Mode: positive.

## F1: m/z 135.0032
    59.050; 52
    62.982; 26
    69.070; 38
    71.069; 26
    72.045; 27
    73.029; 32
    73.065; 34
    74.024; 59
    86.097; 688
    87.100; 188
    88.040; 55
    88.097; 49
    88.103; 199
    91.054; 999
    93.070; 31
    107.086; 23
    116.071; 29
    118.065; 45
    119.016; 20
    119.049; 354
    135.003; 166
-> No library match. No formula scored well. Observed at 0.4 min.

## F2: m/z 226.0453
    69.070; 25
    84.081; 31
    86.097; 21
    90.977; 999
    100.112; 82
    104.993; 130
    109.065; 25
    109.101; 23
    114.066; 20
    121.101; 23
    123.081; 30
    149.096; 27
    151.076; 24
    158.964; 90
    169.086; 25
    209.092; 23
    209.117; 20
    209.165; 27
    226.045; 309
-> Reads as inorganic or metal-containing ion. Estimated probability 0.80. Observed at 0.4 min.

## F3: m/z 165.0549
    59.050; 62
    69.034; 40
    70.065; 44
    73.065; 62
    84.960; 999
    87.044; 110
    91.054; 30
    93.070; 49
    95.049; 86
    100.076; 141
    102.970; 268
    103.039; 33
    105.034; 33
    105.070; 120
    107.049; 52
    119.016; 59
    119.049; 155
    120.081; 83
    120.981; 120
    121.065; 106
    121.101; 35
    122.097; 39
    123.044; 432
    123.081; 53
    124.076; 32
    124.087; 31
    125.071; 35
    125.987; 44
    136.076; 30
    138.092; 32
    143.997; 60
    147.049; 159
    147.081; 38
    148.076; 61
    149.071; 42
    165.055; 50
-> The ion is C9H9O3+. Some main peaks are unassigned, so the spectrum may be mixed. Observed at 0.4 min.

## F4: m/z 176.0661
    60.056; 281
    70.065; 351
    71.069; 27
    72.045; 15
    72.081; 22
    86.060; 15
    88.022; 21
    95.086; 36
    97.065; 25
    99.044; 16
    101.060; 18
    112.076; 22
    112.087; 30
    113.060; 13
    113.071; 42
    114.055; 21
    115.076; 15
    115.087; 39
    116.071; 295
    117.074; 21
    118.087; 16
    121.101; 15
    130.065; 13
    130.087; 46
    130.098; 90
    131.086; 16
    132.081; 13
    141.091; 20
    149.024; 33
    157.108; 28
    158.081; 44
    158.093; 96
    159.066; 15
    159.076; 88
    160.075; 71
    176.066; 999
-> Ion formula probably C5H10N3O4+. A better scan would help confirm this. Observed at 0.4 min.

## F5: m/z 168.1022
    57.034; 47 C3H5O+
    69.034; 35 C4H5O+ loss of C5H9NO
    70.065; 82 C4H8N+ loss of C5H6O2
    75.044; 31 C3H7O2+ loss of C6H7N
    79.054; 32 C6H7+ loss of C3H7NO2
    81.070; 266 C6H9+ loss of C3H5NO2
    84.960; 102
    89.060; 567
    93.070; 32 C7H9+ loss of C2H5NO2
    95.086; 43 C7H11+ loss of C2H3NO2
    98.060; 35 C5H8NO+ loss of C4H6O
    105.037; 68
    107.086; 39 C8H11+ loss of CH3NO2
    109.065; 621 C7H9O+ loss of C2H5NO
    109.101; 31 C8H13+ loss of CHNO2
    111.044; 121 C6H7O2+ loss of C3H7N
    122.097; 124 C8H12N+ loss of CH2O2
    123.081; 226 C8H11O+ loss of CH3NO
    123.117; 43
    124.076; 35 C7H10NO+ loss of C2H4O
    124.087; 88
    125.071; 37
    125.108; 36
    126.055; 70 C6H8NO2+ loss of C3H6
    127.076; 33 C7H11O2+ loss of C2H3N
    128.019; 42
    133.086; 98
    141.103; 33
    146.030; 43
    150.092; 184 C9H12NO+ loss of H2O
    151.048; 112
    151.076; 59 C9H11O2+ loss of NH3
    151.087; 124
    151.097; 303
    152.032; 51
    168.102; 999 precursor
-> Ion C9H14NO2+, likely [M+H]+ of C9H13NO2; structure open. Estimated probability 0.77. Observed at 0.4 min.
Ranked candidates for C9H13NO2 [M+H]+: Azaspirodecanedione, O=C1CC2(CCCC2)CC(=O)N1 0.45 | other 0.55

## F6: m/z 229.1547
    57.070; 16 C4H9+
    58.066; 12 C3H8N+
    60.081; 31 C3H10N+
    70.065; 61 C4H8N+
    72.045; 9 C3H6NO+
    81.070; 13 C6H9+
    83.049; 10 C5H7O+
    86.097; 12 C5H12N+
    88.076; 9 C4H10NO+
    93.070; 16 C7H9+
    95.086; 17 C7H11+
    97.065; 16 C6H9O+
    107.086; 14 C8H11+
    109.101; 15 C8H13+
    111.081; 12 C7H11O+
    113.060; 11 C6H9O2+
    116.108; 11 C6H14NO+
    121.102; 11 C9H13+
    123.081; 11 C8H11O+
    124.076; 23 C7H10NO+
    130.123; 17 C7H16NO+ loss of C4H5NO2
    135.081; 10 C9H11O+ loss of C2H10N2O2
    137.097; 13 C9H13O+ loss of C2H8N2O2
    142.087; 126 C7H12NO2+ loss of C4H9NO
    143.071; 10 C7H11O3+ loss of C4H10N2
    151.112; 10 C10H15O+ loss of CH6N2O2
    153.091; 19 C9H13O2+ loss of C2H8N2O
    155.070; 21 C8H11O3+ loss of C3H10N2
    177.128; 23
    181.097; 22 C9H13N2O2+ loss of C2H8O
    193.123; 13
    195.102; 22
    195.139; 32
    212.092; 10
    213.113; 19
    229.155; 999 precursor
-> Tentatively Tmap, CC(C(=O)N1CCCC1C(=O)[O-])[N+](C)(C)C (C11H21N2O3, [M]+). Likely class: Carboxylic acids and derivatives. A better scan would help confirm this. Estimated probability 0.65. Observed at 0.4 min.
Ranked candidates for C11H20N2O3 [M]+: Tmap, CC(C(=O)N1CCCC1C(=O)[O-])[N+](C)(C)C 0.65 | other 0.35

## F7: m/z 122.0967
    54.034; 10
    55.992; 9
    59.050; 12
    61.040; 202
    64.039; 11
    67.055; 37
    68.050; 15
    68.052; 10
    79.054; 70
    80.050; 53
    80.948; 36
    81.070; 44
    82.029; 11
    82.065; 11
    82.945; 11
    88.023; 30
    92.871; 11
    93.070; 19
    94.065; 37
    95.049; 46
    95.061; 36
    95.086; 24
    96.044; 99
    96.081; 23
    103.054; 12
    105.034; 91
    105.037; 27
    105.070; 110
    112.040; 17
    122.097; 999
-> The ion is C8H12N+. Observed at 0.4 min.

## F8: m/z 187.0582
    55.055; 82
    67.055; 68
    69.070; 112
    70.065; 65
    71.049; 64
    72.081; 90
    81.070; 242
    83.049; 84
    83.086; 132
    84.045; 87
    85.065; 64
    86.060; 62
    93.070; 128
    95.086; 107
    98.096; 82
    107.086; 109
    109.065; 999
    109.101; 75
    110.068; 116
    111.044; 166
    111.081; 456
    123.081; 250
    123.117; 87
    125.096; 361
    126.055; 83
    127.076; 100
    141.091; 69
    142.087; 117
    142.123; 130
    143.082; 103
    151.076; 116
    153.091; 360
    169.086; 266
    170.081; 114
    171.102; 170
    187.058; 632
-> Ion formula probably C6H12NaO5+. The call may need more than this one scan. Some main peaks are unassigned, so the spectrum may be mixed. Observed at 0.4 min.

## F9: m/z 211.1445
    69.070; 88 C5H9+
    70.065; 348 C4H8N+
    80.948; 176
    82.945; 95
    86.097; 465 C5H12N+
    88.076; 404 C4H10NO+
    89.060; 681
    91.054; 73 C7H7+
    93.070; 112 C7H9+
    95.049; 70 C6H7O+
    95.086; 95 C7H11+
    98.060; 152 C5H8NO+
    105.070; 70 C8H9+
    107.070; 85
    107.086; 144 C8H11+
    109.065; 111 C7H9O+
    109.101; 154 C8H13+
    111.081; 109 C7H11O+
    121.102; 117 C9H13+ loss of C2H6N2O2
    123.081; 88 C8H11O+ loss of C3H8N2O
    123.117; 70 C9H15+ loss of C2H4N2O2
    133.086; 272
    135.117; 71 C10H15+ loss of CH4N2O2
    137.096; 95 C9H13O+ loss of C2H6N2O
    149.060; 217
    151.112; 147 C10H15O+ loss of CH4N2O
    153.055; 92
    153.091; 83 C9H13O2+ loss of C2H6N2
    166.087; 195 C9H12NO2+ loss of C2H7N
    177.091; 73
    183.149; 106 C10H19N2O+ loss of CO
    194.118; 78 C11H16NO2+ loss of NH3
    195.077; 153
    195.123; 611
    195.138; 93
    211.144; 999 precursor
-> Ion C11H19N2O2+, likely [M+H]+ of C11H18N2O2; structure open. Estimated probability 0.90. Observed at 0.4 min.

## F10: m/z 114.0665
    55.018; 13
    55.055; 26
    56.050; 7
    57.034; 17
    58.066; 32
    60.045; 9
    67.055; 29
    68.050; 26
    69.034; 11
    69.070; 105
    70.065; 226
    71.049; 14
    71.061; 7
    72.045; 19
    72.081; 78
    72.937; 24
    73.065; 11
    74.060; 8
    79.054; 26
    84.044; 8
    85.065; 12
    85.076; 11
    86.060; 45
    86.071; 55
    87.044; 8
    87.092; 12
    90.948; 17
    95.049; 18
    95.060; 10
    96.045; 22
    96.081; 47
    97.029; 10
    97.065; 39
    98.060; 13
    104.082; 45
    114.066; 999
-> Ion formula probably C4H8N3O+. Observed at 0.4 min.

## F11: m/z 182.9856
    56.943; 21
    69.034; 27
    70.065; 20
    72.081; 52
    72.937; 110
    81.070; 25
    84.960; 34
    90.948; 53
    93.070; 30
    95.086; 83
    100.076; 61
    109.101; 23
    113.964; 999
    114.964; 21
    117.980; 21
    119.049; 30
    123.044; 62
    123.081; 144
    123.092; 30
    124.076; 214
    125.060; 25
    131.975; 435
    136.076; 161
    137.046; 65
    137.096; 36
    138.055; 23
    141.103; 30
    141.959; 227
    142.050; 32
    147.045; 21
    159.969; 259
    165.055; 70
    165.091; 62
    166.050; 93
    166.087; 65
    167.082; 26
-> Likely iron adduct ion: FeC5H7N2O2+. A better scan would help confirm this. Estimated probability 0.76. Observed at 0.4 min.

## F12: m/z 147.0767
    73.065; 25
    80.948; 29
    84.045; 999 C4H6NO+ loss of CH5NO2
    84.081; 343
    85.029; 24
    85.048; 22
    86.060; 64 C4H8NO+ loss of CH3NO2
    87.044; 24
    100.112; 24
    101.060; 26
    101.071; 41 C4H9N2O+ loss of CH2O2
    102.055; 202 C4H8NO2+ loss of CH3NO
    130.050; 732 C5H8NO3+ loss of NH3
    130.087; 191
    131.054; 42
    147.076; 42 precursor
-> Likely Glutamine, NC(=O)CCC(N)C(=O)O (C5H10N2O3, [M+H]+). Likely class: Carboxylic acids and derivatives. Estimated probability 0.89. Observed at 0.5 min.
Ranked candidates for C5H10N2O3 [M+H]+: Glutamine, NC(=O)CCC(N)C(=O)O 0.89 | other 0.11

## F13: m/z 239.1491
    57.070; 50 C4H9+
    59.050; 85 C3H7O+
    60.081; 84
    73.029; 47 C3H5O2+
    81.070; 72 C6H9+
    87.044; 48 C4H7O2+
    89.060; 999 C4H9O2+
    95.086; 90 C7H11+
    97.065; 65 C6H9O+
    101.060; 63 C5H9O2+
    107.071; 46 C4H11O3+
    111.081; 62 C7H11O+
    113.060; 47 C6H9O2+
    121.101; 139 C9H13+
    123.081; 334 C8H11O+
    125.096; 53 C8H13O+
    133.086; 329 C6H13O3+
    135.117; 88
    137.060; 53 C8H9O2+
    139.076; 51 C8H11O2+
    151.097; 71 C6H15O4+ loss of C4H8O2
    158.154; 130
    161.059; 47
    163.075; 103
    163.112; 103
    175.112; 58
    177.128; 49
    181.050; 96
    181.086; 81
    194.118; 63
    195.123; 113 C8H19O5+ loss of C2H4O
    196.097; 60
    205.122; 82
    221.117; 58
    223.133; 107
    239.150; 54 precursor
-> [M+H]+ of C10H22O6; a weak lead is pentaethylene glycol, OCCOCCOCCOCCOCCO or something close to it. Estimated probability 0.58. Observed at 0.5 min.
Ranked candidates for C10H22O6 [M+H]+: pentaethylene glycol, OCCOCCOCCOCCOCCO 0.43 | other 0.57

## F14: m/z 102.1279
    56.050; 7
    57.070; 22 C4H9+ loss of C2H7N
    58.066; 96 C3H8N+ loss of C3H8
    60.045; 42
    60.056; 9
    61.040; 6
    72.081; 16 C4H10N+ loss of C2H6
    74.060; 30
    74.097; 120 C4H12N+ loss of C2H4
    75.100; 7
    84.045; 13
    84.081; 9
    84.960; 8
    85.029; 14
    86.024; 8
    86.060; 6
    102.128; 999 precursor
-> Tentatively Triethylamine, CCN(CC)CC (C6H15N, [M+H]+). Likely class: Organonitrogen compounds. A better scan would help confirm this. Estimated probability 0.70. Observed at 0.5 min.
Ranked candidates for C6H15N [M+H]+: Triethylamine, CCN(CC)CC 0.70 | other 0.30

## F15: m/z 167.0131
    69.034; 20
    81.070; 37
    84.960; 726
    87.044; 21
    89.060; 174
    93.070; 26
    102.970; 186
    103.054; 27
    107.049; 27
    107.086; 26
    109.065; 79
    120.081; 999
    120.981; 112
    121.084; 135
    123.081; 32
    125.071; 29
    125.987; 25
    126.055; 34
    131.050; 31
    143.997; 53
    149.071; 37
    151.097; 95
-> Likely calcium adduct ion: CaC5H7N2O2+. A better scan would help confirm this. Estimated probability 0.84. Observed at 0.5 min.

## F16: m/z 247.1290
    63.054; 29
    66.022; 31
    69.034; 38
    72.081; 999 C4H10N+
    73.085; 47
    80.973; 40
    82.945; 35
    83.086; 42 C6H11+
    84.045; 405 C4H6NO+
    85.028; 50 C4H5O2+
    92.075; 42
    93.070; 103 C7H9+
    95.086; 40 C7H11+
    107.085; 52 C8H11+
    109.102; 52 C8H13+
    111.081; 255 C7H11O+
    118.087; 892 C5H12NO2+
    119.090; 51
    121.101; 102 C9H13+
    130.050; 203 C5H8NO3+
    143.071; 176 C7H11O3+
    147.081; 40
    153.867; 44
    156.102; 51 C8H14NO2+ loss of C2H5NO3
    157.086; 95 C8H13O3+ loss of C2H6N2O2
    166.818; 40
    167.107; 211
    171.119; 41
    184.098; 289 C9H14NO3+ loss of CH5NO2
    185.118; 148
    193.122; 59
    202.259; 48
    230.103; 185 C10H16NO5+ loss of NH3
    247.129; 224 precursor
-> Tentatively gamma-glutamylvaline, CC(C)C(NC(=O)CCC(N)C(=O)O)C(=O)O (C10H18N2O5, [M+H]+). Likely class: Carboxylic acids and derivatives. Estimated probability 0.66. Observed at 0.5 min.
Ranked candidates for C10H18N2O5 [M+H]+: gamma-glutamylvaline, CC(C)C(NC(=O)CCC(N)C(=O)O)C(=O)O 0.66 | 2-amino-5-[[(1S)-1-carboxybutyl]amino]-5-oxopentanoic acid, CCCC(NC(=O)CCC(N)C(=O)O)C(=O)O 0.04 | other 0.30
